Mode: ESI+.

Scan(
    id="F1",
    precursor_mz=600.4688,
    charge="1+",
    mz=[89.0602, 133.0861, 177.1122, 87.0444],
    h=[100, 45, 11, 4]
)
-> Likely Polidocanol, CCCCCCCCCCCCOCCOCCOCCOCCOCCOCCOCCOCCOCCO or a close isomer (C30H62O10, [M+NH4]+). tR 10.3 min.
Annotated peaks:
- m/z 177.1122 C8H17O4+
- m/z 133.0861 C6H13O3+
- m/z 89.0602 C4H9O2+
- m/z 87.0444 C4H7O2+
Chance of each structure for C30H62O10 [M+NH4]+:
- Polidocanol, CCCCCCCCCCCCOCCOCCOCCOCCOCCOCCOCCOCCOCCO (0.88)
- other (0.12)

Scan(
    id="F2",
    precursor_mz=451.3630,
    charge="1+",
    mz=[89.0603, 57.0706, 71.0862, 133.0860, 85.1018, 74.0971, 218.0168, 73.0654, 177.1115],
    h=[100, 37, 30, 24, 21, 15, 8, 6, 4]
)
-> [M+H]+ of C24H50O7; a weak lead is Hexaethylene glycol monododecyl ether, CCCCCCCCCCCCOCCOCCOCCOCCOCCOCCO or something close to it. tR 10.5 min.
Annotated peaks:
- m/z 85.1018 C6H13+
- m/z 73.0654 C4H9O+
- m/z 71.0862 C5H11+
- m/z 57.0706 C4H9+
Chance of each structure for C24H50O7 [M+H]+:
- Hexaethylene glycol monododecyl ether, CCCCCCCCCCCCOCCOCCOCCOCCOCCOCCO (0.59)
- other (0.41)

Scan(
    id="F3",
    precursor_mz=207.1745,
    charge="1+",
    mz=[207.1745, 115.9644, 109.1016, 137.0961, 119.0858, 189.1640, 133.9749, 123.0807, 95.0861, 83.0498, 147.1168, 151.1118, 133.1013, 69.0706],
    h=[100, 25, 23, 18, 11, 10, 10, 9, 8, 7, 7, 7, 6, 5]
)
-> Ion C14H23O+, likely [M+H]+ of C14H22O; structure open. tR 10.1 min.
Annotated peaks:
- m/z 207.1745 precursor
- m/z 189.1640 C14H21+ (H2O lost)
- m/z 151.1118 C10H15O+ (C4H8 lost)
- m/z 147.1168 C11H15+ (C3H8O lost)
- m/z 137.0961 C9H13O+ (C5H10 lost)
- m/z 133.1013 C10H13+ (C4H10O lost)
- m/z 123.0807 C8H11O+ (C6H12 lost)
- m/z 119.0858 C9H11+ (C5H12O lost)
- m/z 109.1016 C8H13+ (C6H10O lost)
- m/z 95.0861 C7H11+
- m/z 83.0498 C5H7O+
- m/z 69.0706 C5H9+

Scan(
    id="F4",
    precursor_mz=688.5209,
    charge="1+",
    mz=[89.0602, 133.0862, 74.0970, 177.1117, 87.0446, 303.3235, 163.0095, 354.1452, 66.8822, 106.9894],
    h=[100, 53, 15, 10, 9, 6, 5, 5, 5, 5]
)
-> Ion C34H74NO12+, likely [M+NH4]+ of C34H70O12; structure open. tR 10.3 min.
Annotated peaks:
- m/z 133.0862 C6H13O3+
- m/z 89.0602 C4H9O2+
- m/z 87.0446 C4H7O2+
Chance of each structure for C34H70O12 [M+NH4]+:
- CCCCCCCCCCCCOCCOCCOCCOCCOCCOCCOCCOCCOCCOCCOCCO (0.36)
- CCCCCCCCCCC(C)OCCOCCOCCOCCOCCOCCOCCOCCOCCOCCOCCO (in silico) (0.04)
- other (0.60)

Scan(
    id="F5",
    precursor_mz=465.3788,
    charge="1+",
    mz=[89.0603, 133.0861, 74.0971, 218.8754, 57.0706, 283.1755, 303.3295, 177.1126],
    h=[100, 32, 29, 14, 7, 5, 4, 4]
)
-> Ion C25H53O7+, likely [M+H]+ of C25H52O7; structure open. tR 10.6 min.
Annotated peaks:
- m/z 283.1755 C12H27O7+
- m/z 57.0706 C4H9+
Chance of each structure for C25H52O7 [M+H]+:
- CCCCCCCCCCCCCOCCOCCOCCOCCOCCOCCO (0.51)
- CC(C)CCCCCCCCCCOCCOCCOCCOCCOCCOCCO (0.04)
- other (0.45)

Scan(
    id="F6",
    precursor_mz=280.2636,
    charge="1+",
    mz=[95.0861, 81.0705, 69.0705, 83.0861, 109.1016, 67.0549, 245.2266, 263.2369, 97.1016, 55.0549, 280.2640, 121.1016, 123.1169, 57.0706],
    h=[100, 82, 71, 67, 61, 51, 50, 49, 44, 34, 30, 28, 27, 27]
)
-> Tentatively the lipid FA 18:2 amide (C18H33NO, [M+H]+). tR 10.6 min.
Annotated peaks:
- m/z 280.2640 precursor
- m/z 263.2369 C18H31O+ (NH3 lost)
- m/z 245.2266 C18H29+ (H2O + NH3 lost)
- m/z 123.1169 C9H15+
- m/z 121.1016 C9H13+
- m/z 109.1016 C8H13+
- m/z 97.1016 C7H13+
- m/z 95.0861 C7H11+
- m/z 83.0861 C6H11+
- m/z 81.0705 C6H9+
- m/z 69.0705 C5H9+
- m/z 67.0549 C5H7+
- m/z 57.0706 C4H9+
- m/z 55.0549 C4H7+

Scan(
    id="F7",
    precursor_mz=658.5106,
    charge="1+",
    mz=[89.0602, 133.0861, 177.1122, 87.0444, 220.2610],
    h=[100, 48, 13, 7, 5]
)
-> Ion C33H72NO11+, likely [M+NH4]+ of C33H68O11; structure open. Likely class: Organooxygen compounds. tR 10.6 min.
Annotated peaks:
- m/z 177.1122 C8H17O4+
- m/z 133.0861 C6H13O3+
- m/z 89.0602 C4H9O2+
- m/z 87.0444 C4H7O2+
Chance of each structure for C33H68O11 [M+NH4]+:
- C13-Alcohol-10-ethoxylate, CCCCCCCCCCCCCOCCOCCOCCOCCOCCOCCOCCOCCOCCOCCO (0.23)
- CCCCCCCCCCCC(C)OCCOCCOCCOCCOCCOCCOCCOCCOCCOCCO (0.20)
- CC(C)CCCCCCCCCCOCCOCCOCCOCCOCCOCCOCCOCCOCCOCCO (0.05)
- other (0.52)

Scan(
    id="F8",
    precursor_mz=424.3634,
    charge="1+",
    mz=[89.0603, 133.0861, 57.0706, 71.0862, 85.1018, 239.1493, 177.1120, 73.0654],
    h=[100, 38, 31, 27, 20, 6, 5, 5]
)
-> [M+NH4]+ of C22H46O6; a weak lead is Laureth-5, CCCCCCCCCCCCOCCOCCOCCOCCOCCO or something close to it. tR 10.5 min.
Annotated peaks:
- m/z 239.1493 C10H23O6+
- m/z 85.1018 C6H13+
- m/z 73.0654 C4H9O+
- m/z 71.0862 C5H11+
- m/z 57.0706 C4H9+
Chance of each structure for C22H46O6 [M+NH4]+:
- Laureth-5, CCCCCCCCCCCCOCCOCCOCCOCCOCCO (0.69)
- CCCCCC(C)CCCCCOCCOCCOCCOCCOCCO (0.07)
- CCCCCCCCC(C)CCOCCOCCOCCOCCOCCO (0.06)
- CCCCCCC(C)CCCCOCCOCCOCCOCCOCCO (0.03)
- other (0.15)

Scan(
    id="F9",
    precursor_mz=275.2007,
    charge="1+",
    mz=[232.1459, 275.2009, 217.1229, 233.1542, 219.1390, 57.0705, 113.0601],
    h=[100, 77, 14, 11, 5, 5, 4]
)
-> Tentative composition C18H27O2+. tR 10.5 min.
Annotated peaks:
- m/z 275.2009 precursor
- m/z 233.1542 C15H21O2+ (C3H6 lost)
- m/z 232.1459 C15H20O2+•
- m/z 219.1390 C14H19O2+ (C4H8 lost)
- m/z 217.1229 C14H17O2+ (C4H10 lost)
- m/z 113.0601 C6H9O2+
- m/z 57.0705 C4H9+

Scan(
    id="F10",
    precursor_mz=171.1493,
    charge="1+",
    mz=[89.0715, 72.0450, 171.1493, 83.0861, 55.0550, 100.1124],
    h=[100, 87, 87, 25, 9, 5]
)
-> Ion C9H19N2O+, likely [M+H]+ of C9H18N2O; structure open. tR 10.6 min.
Annotated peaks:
- m/z 171.1493 precursor
- m/z 100.1124 C6H14N+ (C3H5NO lost)
- m/z 89.0715 C3H9N2O+ (C6H10 lost)
- m/z 83.0861 C6H11+ (C3H8N2O lost)
- m/z 72.0450 C3H6NO+ (C6H13N lost)
- m/z 55.0550 C4H7+
Chance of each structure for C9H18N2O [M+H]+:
- 3-Cyclohexyl-1,1-dimethylurea, CN(C)C(=O)NC1CCCCC1 (0.14)
- other (0.86)

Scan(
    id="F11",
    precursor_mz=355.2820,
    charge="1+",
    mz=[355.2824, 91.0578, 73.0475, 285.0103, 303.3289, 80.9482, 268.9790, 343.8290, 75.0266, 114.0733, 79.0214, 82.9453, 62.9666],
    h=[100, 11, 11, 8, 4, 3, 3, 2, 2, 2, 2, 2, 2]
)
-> Composition C19H40NaO4+; not identified further. This ion alone may not settle the call. tR 10.6 min.

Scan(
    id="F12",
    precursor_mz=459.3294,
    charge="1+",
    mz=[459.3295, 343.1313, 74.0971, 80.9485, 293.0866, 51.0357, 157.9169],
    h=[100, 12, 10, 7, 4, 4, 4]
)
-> Tentative composition C23H48NaO7+. This ion alone may not settle the call. tR 10.2 min.

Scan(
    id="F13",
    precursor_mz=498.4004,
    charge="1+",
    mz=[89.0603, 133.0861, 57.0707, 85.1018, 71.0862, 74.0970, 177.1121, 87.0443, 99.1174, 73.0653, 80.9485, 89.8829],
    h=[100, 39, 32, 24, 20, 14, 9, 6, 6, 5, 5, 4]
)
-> [M+NH4]+ of C25H52O8; a weak lead is CCCCCCCCCCCOCCOCCOCCOCCOCCOCCOCCO or something close to it. Likely class: Organooxygen compounds. tR 10.2 min.
Annotated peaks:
- m/z 177.1121 C8H17O4+
- m/z 133.0861 C6H13O3+
- m/z 99.1174 C7H15+
- m/z 89.0603 C4H9O2+
- m/z 87.0443 C4H7O2+
- m/z 85.1018 C6H13+
- m/z 73.0653 C4H9O+
- m/z 71.0862 C5H11+
- m/z 57.0707 C4H9+
Chance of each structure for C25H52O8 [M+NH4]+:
- CCCCCCCCCCCOCCOCCOCCOCCOCCOCCOCCO (0.69)
- other (0.31)

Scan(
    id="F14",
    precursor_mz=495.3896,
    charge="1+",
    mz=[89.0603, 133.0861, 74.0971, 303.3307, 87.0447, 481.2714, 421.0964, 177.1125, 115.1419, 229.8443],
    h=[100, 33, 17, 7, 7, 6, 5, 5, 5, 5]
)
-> Ion C26H55O8+, likely [M+H]+ of C26H54O8; structure open. tR 10.4 min.
Annotated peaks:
- m/z 177.1125 C8H17O4+
- m/z 133.0861 C6H13O3+
- m/z 89.0603 C4H9O2+
- m/z 87.0447 C4H7O2+
Chance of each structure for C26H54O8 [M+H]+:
- Dodecylheptaglycol, CCCCCCCCCCCCOCCOCCOCCOCCOCCOCCOCCO (0.48)
- other (0.52)

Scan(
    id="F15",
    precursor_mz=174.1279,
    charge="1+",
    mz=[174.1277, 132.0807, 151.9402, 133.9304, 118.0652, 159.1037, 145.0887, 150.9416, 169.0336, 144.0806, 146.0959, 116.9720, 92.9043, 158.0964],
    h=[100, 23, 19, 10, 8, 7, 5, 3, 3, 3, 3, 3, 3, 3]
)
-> [M+H]+ of C12H15N, probably 2,2,4-Trimethyl-1,2-dihydroquinoline, CC1=CC(C)(C)Nc2ccccc21. tR 10.3 min.

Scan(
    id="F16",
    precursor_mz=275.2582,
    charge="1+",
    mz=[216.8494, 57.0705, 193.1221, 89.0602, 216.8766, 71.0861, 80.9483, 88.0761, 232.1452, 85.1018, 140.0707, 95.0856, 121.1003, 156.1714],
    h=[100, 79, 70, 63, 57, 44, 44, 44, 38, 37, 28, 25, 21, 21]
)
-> Tentative composition C16H35O3+. tR 10.6 min.

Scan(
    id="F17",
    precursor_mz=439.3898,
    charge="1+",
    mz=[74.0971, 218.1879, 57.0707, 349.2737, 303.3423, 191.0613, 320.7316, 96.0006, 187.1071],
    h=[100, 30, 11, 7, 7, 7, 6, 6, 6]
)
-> Tentative composition C26H51N2O3+. A better scan would help confirm this. tR 10.2 min.
Annotated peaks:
- m/z 74.0971 C4H12N+
- m/z 57.0707 C4H9+

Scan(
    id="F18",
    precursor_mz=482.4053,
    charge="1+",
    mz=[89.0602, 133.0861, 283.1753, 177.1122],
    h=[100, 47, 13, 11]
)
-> Ion C25H56NO7+, likely [M+NH4]+ of C25H52O7; structure open. tR 10.6 min.
Annotated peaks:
- m/z 283.1753 C12H27O7+
Chance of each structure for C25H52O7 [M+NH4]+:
- CCCCCCCCCCCCCOCCOCCOCCOCCOCCOCCO (0.27)
- CCCCCCCCCCCC(C)OCCOCCOCCOCCOCCOCCO (in silico) (0.08)
- other (0.65)

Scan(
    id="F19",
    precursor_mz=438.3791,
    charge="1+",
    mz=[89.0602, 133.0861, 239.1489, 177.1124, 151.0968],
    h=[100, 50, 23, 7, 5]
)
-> Ion C23H52NO6+, likely [M+NH4]+ of C23H48O6; structure open. tR 10.6 min.
Annotated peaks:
- m/z 239.1489 C10H23O6+
- m/z 151.0968 C6H15O4+
Chance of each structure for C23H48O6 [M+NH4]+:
- 2-[2-[2-[2-(2-tridecoxyethoxy)ethoxy]ethoxy]ethoxy]ethanol, CCCCCCCCCCCCCOCCOCCOCCOCCOCCO (0.20)
- CCCCCCCCCCCC(C)OCCOCCOCCOCCOCCO (in silico) (0.11)
- other (0.69)

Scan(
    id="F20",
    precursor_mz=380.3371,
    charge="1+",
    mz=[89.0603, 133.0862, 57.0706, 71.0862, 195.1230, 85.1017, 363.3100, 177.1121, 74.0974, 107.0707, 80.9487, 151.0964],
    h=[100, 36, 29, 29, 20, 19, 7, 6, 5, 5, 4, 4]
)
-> Likely 3,6,9,12-Tetraoxatetracosan-1-ol, CCCCCCCCCCCCOCCOCCOCCOCCO or a close isomer (C20H42O5, [M+NH4]+). tR 10.5 min.
Annotated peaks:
- m/z 195.1230 C8H19O5+
- m/z 151.0964 C6H15O4+
- m/z 107.0707 C4H11O3+
- m/z 85.1017 C6H13+
- m/z 71.0862 C5H11+
- m/z 57.0706 C4H9+
Chance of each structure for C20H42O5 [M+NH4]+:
- 3,6,9,12-Tetraoxatetracosan-1-ol, CCCCCCCCCCCCOCCOCCOCCOCCO (0.80)
- 2-[2-[2-[2-(5-methylundecoxy)ethoxy]ethoxy]ethoxy]ethanol, CCCCCCC(C)CCCCOCCOCCOCCOCCO (0.05)
- other (0.15)

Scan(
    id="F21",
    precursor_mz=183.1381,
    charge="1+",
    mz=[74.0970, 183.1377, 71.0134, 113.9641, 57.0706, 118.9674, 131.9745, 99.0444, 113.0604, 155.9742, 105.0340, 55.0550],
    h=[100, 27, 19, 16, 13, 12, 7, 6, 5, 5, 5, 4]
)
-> Tentative composition C11H19O2+. Much of the strong signal is not assigned to this ion. tR 10.3 min.

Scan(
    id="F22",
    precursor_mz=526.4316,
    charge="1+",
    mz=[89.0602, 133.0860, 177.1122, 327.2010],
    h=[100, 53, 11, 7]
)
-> [M+NH4]+ of C27H56O8; a weak lead is CCCCCCCCCCCCCOCCOCCOCCOCCOCCOCCOCCO or something close to it. Likely class: Organooxygen compounds. tR 10.6 min.
Chance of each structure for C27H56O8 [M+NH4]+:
- CCCCCCCCCCCCCOCCOCCOCCOCCOCCOCCOCCO (0.68)
- CC(C)CCCCCCCCCCOCCOCCOCCOCCOCCOCCOCCO (0.04)
- other (0.28)

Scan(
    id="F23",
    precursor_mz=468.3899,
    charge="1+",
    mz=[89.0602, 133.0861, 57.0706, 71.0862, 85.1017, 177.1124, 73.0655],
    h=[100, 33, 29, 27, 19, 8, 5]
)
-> [M+NH4]+ of C24H50O7; a weak lead is Hexaethylene glycol monododecyl ether, CCCCCCCCCCCCOCCOCCOCCOCCOCCOCCO or something close to it. Likely class: Organooxygen compounds. tR 10.5 min.
Annotated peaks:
- m/z 85.1017 C6H13+
- m/z 73.0655 C4H9O+
- m/z 71.0862 C5H11+
- m/z 57.0706 C4H9+
Chance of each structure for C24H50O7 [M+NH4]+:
- Hexaethylene glycol monododecyl ether, CCCCCCCCCCCCOCCOCCOCCOCCOCCOCCO (0.57)
- other (0.43)

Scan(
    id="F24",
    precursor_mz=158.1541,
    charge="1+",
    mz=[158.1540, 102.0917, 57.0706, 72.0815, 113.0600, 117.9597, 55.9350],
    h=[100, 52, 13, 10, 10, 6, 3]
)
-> Ion C9H20NO+, likely [M+H]+ of C9H19NO; structure open. A better scan would help confirm this. tR 10.2 min.
Annotated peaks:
- m/z 158.1540 precursor
- m/z 102.0917 C5H12NO+ (C4H8 lost)
- m/z 72.0815 C4H10N+ (C5H10O lost)
- m/z 57.0706 C4H9+
Chance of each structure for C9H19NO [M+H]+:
- N,N-dibutylformamide, CCCCN(C=O)CCCC (0.10)
- other (0.90)

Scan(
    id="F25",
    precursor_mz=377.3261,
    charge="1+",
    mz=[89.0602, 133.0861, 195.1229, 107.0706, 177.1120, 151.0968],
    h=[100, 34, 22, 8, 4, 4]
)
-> [M+H]+ of C21H44O5; a weak lead is 2-[2-[2-(2-tridecoxyethoxy)ethoxy]ethoxy]ethanol, CCCCCCCCCCCCCOCCOCCOCCOCCO or something close to it. Likely class: Organooxygen compounds. tR 10.7 min.
Annotated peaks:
- m/z 195.1229 C8H19O5+
- m/z 151.0968 C6H15O4+
- m/z 107.0706 C4H11O3+
Chance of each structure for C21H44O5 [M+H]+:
- 2-[2-[2-(2-tridecoxyethoxy)ethoxy]ethoxy]ethanol, CCCCCCCCCCCCCOCCOCCOCCOCCO (0.57)
- other (0.43)

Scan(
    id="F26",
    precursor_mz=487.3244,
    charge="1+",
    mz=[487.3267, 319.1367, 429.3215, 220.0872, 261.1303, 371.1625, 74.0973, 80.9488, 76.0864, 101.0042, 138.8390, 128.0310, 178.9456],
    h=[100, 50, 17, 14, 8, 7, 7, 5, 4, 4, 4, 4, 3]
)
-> [M+Na]+ of C24H48O8; a weak lead is 3,6,9,12,15,18-Hexaoxatriacontanoic acid, CCCCCCCCCCCCOCCOCCOCCOCCOCCOCC(=O)O or something close to it. Likely class: Carboxylic acids and derivatives. tR 10.4 min.
Annotated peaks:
- m/z 487.3267 precursor
- m/z 429.3215 C24H45O6+ (H3NaO2 lost)
- m/z 319.1367 C12H24NaO8+
Chance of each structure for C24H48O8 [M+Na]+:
- 3,6,9,12,15,18-Hexaoxatriacontanoic acid, CCCCCCCCCCCCOCCOCCOCCOCCOCCOCC(=O)O (0.59)
- CC(C)CC(C)CC(CC(C)C)OCCOCCOCCOCCOCCOCC(=O)O (in silico) (0.03)
- other (0.38)

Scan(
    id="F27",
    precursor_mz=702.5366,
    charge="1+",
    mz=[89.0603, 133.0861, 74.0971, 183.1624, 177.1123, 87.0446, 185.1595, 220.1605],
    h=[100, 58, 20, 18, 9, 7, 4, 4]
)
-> Tentative composition C35H76NO12+. tR 10.6 min.
Annotated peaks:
- m/z 177.1123 C8H17O4+
- m/z 133.0861 C6H13O3+
- m/z 89.0603 C4H9O2+
- m/z 87.0446 C4H7O2+
Chance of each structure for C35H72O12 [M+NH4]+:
- CCCCCCCCCCCCCOCCOCCOCCOCCOCCOCCOCCOCCOCCOCCOCCO (0.41)
- other (0.59)

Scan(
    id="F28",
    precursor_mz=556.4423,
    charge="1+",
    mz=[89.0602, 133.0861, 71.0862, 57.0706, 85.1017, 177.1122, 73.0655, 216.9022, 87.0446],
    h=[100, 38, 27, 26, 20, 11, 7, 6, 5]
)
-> Likely Octaethylene glycol monododecyl ether, CCCCCCCCCCCCOCCOCCOCCOCCOCCOCCOCCOCCO or a close isomer (C28H58O9, [M+NH4]+). tR 10.5 min.
Annotated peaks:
- m/z 177.1122 C8H17O4+
- m/z 133.0861 C6H13O3+
- m/z 89.0602 C4H9O2+
- m/z 87.0446 C4H7O2+
- m/z 85.1017 C6H13+
- m/z 73.0655 C4H9O+
- m/z 71.0862 C5H11+
- m/z 57.0706 C4H9+
Chance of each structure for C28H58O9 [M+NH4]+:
- Octaethylene glycol monododecyl ether, CCCCCCCCCCCCOCCOCCOCCOCCOCCOCCOCCOCCO (0.74)
- other (0.26)

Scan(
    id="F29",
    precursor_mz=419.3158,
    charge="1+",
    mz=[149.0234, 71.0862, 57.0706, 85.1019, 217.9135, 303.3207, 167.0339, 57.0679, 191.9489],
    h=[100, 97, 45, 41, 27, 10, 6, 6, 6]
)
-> Ion C26H43O4+, likely [M+H]+ of C26H42O4; structure open. tR 10.3 min.
Annotated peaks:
- m/z 167.0339 C8H7O4+
- m/z 149.0234 C8H5O3+
- m/z 85.1019 C6H13+
- m/z 71.0862 C5H11+
- m/z 57.0706 C4H9+
Chance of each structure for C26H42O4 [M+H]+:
- Diisononyl phthalate, CC(C)CCCCCCOC(=O)c1ccccc1C(=O)OCCCCCCC(C)C (0.30)
- Bis(3,5,5-trimethylhexyl) phthalate, CC(CCOC(=O)c1ccccc1C(=O)OCCC(C)CC(C)(C)C)CC(C)(C)C (0.05)
- bis(2,4-dimethylheptyl) benzene-1,2-dicarboxylate, CCCC(C)CC(C)COC(=O)c1ccccc1C(=O)OCC(C)CC(C)CCC (0.03)
- other (0.62)

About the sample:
Instrument: Q Exactive HF
Method: LC-MS/MS positive mode, Q Exactive HF
Run type: blank
Study: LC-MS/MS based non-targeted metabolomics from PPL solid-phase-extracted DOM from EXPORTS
